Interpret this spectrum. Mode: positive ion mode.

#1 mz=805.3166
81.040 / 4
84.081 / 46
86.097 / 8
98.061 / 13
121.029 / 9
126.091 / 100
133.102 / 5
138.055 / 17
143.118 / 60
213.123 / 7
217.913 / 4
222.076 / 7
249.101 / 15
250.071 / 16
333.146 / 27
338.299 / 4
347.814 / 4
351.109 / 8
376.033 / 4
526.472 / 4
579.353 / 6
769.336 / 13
By mass alone: 143.118 C7H15N2O+, 138.055 C7H8NO2+, 126.091 C7H12NO+, 98.061 C5H8NO+, 86.097 C5H12N+, 84.081 C5H10N+. RT = 6.6 min

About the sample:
Source given for the study: environmental samples
Instrument: Q Exactive
Preparation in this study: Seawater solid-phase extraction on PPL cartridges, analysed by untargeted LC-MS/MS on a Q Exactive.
Study design: Coastal seawater samples from Algoa Bay, South Africa, collected in 2019, were extracted and profiled by untargeted LC-MS/MS to characterise dissolved organic matter. Runs include DOM samples, Green and Salty sample groups, blanks and pooled QCs.
Sample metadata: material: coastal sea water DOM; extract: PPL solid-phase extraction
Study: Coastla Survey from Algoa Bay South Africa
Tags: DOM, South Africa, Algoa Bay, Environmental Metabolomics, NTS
